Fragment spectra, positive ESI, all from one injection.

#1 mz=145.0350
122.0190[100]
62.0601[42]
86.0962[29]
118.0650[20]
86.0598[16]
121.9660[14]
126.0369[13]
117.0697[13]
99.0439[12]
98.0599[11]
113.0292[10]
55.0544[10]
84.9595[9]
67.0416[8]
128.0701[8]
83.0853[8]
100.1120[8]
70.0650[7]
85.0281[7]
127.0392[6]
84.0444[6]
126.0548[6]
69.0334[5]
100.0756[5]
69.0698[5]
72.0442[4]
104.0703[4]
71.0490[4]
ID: Low-mass fragments fit 99.0439 C5H7O2+, 85.0281 C4H5O2+, 84.0444 C4H6NO+, 69.0334 C4H5O+. Retention time: 28 s.

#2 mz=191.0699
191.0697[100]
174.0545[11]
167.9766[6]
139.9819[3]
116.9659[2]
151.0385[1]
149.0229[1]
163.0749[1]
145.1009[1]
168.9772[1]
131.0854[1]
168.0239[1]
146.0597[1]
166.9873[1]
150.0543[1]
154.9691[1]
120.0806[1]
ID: Best ion formula, uncertain: C11H11O3+. A better scan would help confirm this. Retention time: 37 s.

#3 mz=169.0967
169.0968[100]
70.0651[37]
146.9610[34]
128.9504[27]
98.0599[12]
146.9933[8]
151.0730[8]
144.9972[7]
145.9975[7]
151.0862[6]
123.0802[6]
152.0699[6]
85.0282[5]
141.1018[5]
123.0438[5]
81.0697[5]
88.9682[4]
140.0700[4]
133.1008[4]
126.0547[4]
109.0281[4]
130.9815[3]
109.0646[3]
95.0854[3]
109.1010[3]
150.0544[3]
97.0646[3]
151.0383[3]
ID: [M+H]+ of C8H12N2O2; best candidate, uncertain: Cyclo(-Ala-Pro), CC1N=C(O)C2CCCN2C1=O. Retention time: 28 s.

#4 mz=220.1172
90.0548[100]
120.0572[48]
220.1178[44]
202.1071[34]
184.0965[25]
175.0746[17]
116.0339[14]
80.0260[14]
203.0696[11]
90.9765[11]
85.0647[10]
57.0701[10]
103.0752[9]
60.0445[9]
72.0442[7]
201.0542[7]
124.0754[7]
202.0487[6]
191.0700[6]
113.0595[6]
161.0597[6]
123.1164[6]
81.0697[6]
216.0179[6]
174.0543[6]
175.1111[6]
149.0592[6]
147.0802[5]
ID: [M+H]+ of C9H17NO5, probably pantothenic acid, CC(C)(CO)C(O)C(=O)NCCC(=O)O. Retention time: 35 s.
Peak formulas, by exact mass: 57.0701 C4H9+ | 60.0445 C2H6NO+ | 72.0442 C3H6NO+ | 80.0260 C5H4O+• | 81.0697 C6H9+ | 85.0647 C5H9O+ | 90.0548 C3H8NO2+ | 103.0752 C5H11O2+ (piece *C(O)C(C)(C)CO) | 113.0595 C6H9O2+ | 116.0339 C4H6NO3+ (piece *C(=O)NCCC(=O)O) | 120.0572 C8H8O+• | 124.0754 C7H10NO+ | 149.0592 C9H9O2+ | 184.0965 C9H14NO3+ | 202.1071 C9H16NO4+ | 220.1178 C9H18NO5+ (precursor)
Possible structures for C9H17NO5 [M+H]+ (probability): pantothenic acid, CC(C)(CO)C(O)C(=O)NCCC(=O)O, p=80% | not listed, p=20%

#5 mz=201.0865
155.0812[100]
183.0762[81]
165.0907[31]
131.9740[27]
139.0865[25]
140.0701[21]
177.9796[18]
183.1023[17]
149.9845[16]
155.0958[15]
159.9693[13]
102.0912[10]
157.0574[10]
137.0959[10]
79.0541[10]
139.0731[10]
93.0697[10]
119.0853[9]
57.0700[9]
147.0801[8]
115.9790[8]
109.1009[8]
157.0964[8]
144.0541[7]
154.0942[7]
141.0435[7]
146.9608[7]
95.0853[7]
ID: Best ion formula, uncertain: C8H13N2O4+. Retention time: 34 s.
Peak formulas, by exact mass: 57.0700 C4H9+ | 79.0541 C6H7+ | 93.0697 C7H9+ | 95.0853 C7H11+ | 102.0912 C5H12NO+ | 139.0865 C7H11N2O+ | 140.0701 C7H10NO2+ | 155.0812 C7H11N2O2+ | 157.0964 C7H13N2O2+ | 183.0762 C8H11N2O3+

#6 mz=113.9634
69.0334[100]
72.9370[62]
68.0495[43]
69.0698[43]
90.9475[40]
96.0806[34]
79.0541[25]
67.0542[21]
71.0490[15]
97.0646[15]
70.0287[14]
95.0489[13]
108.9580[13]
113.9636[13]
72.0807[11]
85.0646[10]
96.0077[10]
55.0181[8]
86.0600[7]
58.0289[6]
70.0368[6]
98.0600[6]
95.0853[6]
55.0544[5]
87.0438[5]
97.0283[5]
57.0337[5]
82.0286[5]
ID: Not annotated. Retention time: 34 s.

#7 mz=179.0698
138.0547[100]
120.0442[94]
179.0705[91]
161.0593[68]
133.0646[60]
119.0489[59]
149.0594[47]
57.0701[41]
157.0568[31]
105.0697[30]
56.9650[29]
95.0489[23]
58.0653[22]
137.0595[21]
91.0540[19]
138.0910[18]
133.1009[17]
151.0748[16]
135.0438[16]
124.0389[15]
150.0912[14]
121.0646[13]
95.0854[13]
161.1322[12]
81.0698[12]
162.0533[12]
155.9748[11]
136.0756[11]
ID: C10H11O3+; most likely C10H10O3 as [M+H]+. No structure assigned. Retention time: 39 s.

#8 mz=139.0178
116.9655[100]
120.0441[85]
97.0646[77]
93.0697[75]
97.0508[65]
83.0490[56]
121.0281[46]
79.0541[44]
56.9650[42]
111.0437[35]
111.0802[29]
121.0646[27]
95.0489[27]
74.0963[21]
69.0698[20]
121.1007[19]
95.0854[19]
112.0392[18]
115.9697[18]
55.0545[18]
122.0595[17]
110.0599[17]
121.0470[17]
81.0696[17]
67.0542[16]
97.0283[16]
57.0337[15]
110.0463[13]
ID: Low-mass fragments fit 57.0337 C3H5O+, 55.0545 C4H7+. Retention time: 31 s.

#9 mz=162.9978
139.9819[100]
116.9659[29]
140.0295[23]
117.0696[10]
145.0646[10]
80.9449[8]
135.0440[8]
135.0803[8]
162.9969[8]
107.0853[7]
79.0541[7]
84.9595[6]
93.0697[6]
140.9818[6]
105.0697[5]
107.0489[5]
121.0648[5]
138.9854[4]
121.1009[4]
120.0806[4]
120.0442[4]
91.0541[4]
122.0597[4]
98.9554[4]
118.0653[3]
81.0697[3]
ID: Reads as inorganic or metal-containing ion. A better scan would help confirm this. Retention time: 39 s.

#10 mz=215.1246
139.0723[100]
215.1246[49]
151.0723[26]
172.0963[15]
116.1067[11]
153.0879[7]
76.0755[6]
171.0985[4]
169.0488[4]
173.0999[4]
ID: [M+H]+ of C7H14N6O2; best candidate, uncertain: 2-N,4-N-bis(methoxymethyl)-1,3,5-triazine-2,4,6-triamine, COCNc1nc(N)nc(NCOC)n1. Class: Triazines. Retention time: 32 s.
Peak formulas, by exact mass: 76.0755 C3H10NO+ | 215.1246 C7H15N6O2+ (precursor)
Possible structures for C7H14N6O2 [M+H]+ (probability): 2-N,4-N-bis(methoxymethyl)-1,3,5-triazine-2,4,6-triamine, COCNc1nc(N)nc(NCOC)n1, p=67% | 2-N,2-N-bis(methoxymethyl)-1,3,5-triazine-2,4,6-triamine, COCN(COC)c1nc(N)nc(N)n1, p=10% | not listed, p=23%

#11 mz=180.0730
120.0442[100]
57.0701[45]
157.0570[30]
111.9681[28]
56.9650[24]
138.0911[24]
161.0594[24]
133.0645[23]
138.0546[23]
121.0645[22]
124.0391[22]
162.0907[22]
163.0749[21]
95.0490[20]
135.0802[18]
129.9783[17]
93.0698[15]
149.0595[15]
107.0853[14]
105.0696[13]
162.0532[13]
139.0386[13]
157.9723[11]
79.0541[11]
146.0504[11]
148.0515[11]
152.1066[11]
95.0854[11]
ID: Best ion formula, uncertain: C10H11O3+. The selected precursor is its M+1 isotope peak. Retention time: 33 s.

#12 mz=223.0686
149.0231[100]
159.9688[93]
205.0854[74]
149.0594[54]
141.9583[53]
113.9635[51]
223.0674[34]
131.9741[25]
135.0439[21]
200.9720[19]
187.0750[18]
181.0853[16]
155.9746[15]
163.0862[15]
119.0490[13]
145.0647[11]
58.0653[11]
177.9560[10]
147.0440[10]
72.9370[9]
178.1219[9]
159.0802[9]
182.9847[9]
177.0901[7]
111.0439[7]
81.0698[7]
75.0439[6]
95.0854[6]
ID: Ion formula C8H12N2NaO4+; adduct and structure open. This ion alone may not settle the call. Some main peaks are unassigned, so the spectrum may be mixed. Retention time: 40 s.

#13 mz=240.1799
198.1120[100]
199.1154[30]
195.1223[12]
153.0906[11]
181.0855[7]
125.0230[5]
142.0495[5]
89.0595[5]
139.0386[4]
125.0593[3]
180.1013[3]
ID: Best ion formula, uncertain: C10H26NO5+. A better scan would help confirm this. Some main peaks are unassigned, so the spectrum may be mixed. Retention time: 32 s.

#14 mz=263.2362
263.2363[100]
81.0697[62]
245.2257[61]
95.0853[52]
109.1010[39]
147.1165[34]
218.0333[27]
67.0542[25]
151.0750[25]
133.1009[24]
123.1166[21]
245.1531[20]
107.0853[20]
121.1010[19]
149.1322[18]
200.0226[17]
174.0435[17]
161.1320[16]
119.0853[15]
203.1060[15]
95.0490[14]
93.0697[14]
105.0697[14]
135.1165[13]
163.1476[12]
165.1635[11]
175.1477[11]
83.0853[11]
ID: A weak lead: FA 18:2, C18H32O2, [M+H-H2O]+. Retention time: 32 s.
Peak formulas, by exact mass: 67.0542 C5H7+ | 81.0697 C6H9+ | 83.0853 C6H11+ | 93.0697 C7H9+ | 95.0490 C6H7O+ | 95.0853 C7H11+ | 105.0697 C8H9+ | 107.0853 C8H11+ | 109.1010 C8H13+ | 119.0853 C9H11+ | 121.1010 C9H13+ | 123.1166 C9H15+ | 133.1009 C10H13+ | 135.1165 C10H15+ | 147.1165 C11H15+ | 149.1322 C11H17+ | 161.1320 C12H17+ | 163.1476 C12H19+ | 165.1635 C12H21+ | 175.1477 C13H19+ | 245.2257 C18H29+ | 263.2363 C18H31O+ (precursor)

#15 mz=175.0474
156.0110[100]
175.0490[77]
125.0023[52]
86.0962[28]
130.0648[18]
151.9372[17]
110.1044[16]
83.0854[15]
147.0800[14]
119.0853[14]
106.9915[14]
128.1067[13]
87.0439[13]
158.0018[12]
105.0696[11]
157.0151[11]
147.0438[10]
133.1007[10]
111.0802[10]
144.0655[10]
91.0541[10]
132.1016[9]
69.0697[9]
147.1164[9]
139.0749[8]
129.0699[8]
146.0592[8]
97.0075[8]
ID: Not annotated. Retention time: 38 s.

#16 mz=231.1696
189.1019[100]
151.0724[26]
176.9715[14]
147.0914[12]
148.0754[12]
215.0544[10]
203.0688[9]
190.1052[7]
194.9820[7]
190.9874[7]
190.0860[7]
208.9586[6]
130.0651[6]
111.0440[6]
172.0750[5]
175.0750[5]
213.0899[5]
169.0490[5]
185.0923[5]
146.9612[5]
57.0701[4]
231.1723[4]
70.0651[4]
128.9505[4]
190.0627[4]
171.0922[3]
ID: Ion formula C11H23N2O3+; adduct and structure open. A better scan would help confirm this. Some main peaks are unassigned, so the spectrum may be mixed. Retention time: 28 s.

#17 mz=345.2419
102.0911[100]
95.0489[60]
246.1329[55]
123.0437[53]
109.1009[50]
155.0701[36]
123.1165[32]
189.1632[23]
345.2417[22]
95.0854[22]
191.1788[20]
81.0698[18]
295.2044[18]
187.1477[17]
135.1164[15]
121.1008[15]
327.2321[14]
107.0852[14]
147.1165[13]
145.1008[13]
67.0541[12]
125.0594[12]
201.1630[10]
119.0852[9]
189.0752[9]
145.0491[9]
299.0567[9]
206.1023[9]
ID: Ion formula C22H33O3+; adduct and structure open. Class: Prenol lipids. Retention time: 33 s.
Peak formulas, by exact mass: 67.0541 C5H7+ | 81.0698 C6H9+ | 95.0489 C6H7O+ | 95.0854 C7H11+ | 107.0852 C8H11+ | 109.1009 C8H13+ | 119.0852 C9H11+ | 121.1008 C9H13+ | 123.0437 C7H7O2+ | 123.1165 C9H15+ | 125.0594 C7H9O2+ | 135.1164 C10H15+ | 145.1008 C11H13+ | 147.1165 C11H15+ | 155.0701 C8H11O3+ | 187.1477 C14H19+ | 189.1632 C14H21+ | 191.1788 C14H23+ | 201.1630 C15H21+ | 295.2044 C21H27O+ | 327.2321 C22H31O2+ | 345.2417 C22H33O3+ (precursor)

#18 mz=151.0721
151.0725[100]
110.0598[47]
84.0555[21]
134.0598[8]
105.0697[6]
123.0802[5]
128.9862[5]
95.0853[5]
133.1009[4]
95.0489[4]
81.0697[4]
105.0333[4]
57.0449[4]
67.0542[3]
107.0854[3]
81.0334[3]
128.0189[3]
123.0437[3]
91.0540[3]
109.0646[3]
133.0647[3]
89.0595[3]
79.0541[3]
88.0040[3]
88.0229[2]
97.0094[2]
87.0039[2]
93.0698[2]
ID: Low-mass fragments fit 110.0598 C6H8NO+, 109.0646 C7H9O+, 95.0853 C7H11+, 95.0489 C6H7O+, 89.0595 C4H9O2+, 84.0555 C3H6N3+, 81.0697 C6H9+, 81.0334 C5H5O+, 79.0541 C6H7+, 67.0542 C5H7+, 57.0449 C2H5N2+. Retention time: 28 s.

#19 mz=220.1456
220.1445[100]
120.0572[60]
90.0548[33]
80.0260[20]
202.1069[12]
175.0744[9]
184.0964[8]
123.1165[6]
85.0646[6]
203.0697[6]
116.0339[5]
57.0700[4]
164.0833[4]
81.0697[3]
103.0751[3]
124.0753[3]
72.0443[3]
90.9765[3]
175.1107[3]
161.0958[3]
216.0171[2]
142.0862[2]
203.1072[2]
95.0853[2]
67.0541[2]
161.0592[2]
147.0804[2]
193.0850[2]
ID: C11H23ClNO+; most likely C11H22ClNO as [M+H]+. No structure assigned. A better scan would help confirm this. Retention time: 29 s.
Peak formulas, by exact mass: 57.0700 C4H9+ | 72.0443 C3H6NO+ | 80.0260 C2H7ClN+ | 81.0697 C6H9+ | 85.0646 C5H9O+ | 120.0572 C5H11ClN+ | 123.1165 C9H15+ | 164.0833 C7H15ClNO+ | 220.1445 C11H23ClNO+ (precursor)
Possible structures for C11H22ClNO [M+H]+ (probability): CC1(C)CC(O)CC(C)(C)N1CCCl (in silico), p=15% | not listed, p=85%

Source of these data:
Organism or sample type: Alternaria
Mass spectrometer: Q Exactive
This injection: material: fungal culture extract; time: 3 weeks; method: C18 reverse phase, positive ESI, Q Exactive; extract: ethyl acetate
Project: Chemical and Genetic Fungal Diversity
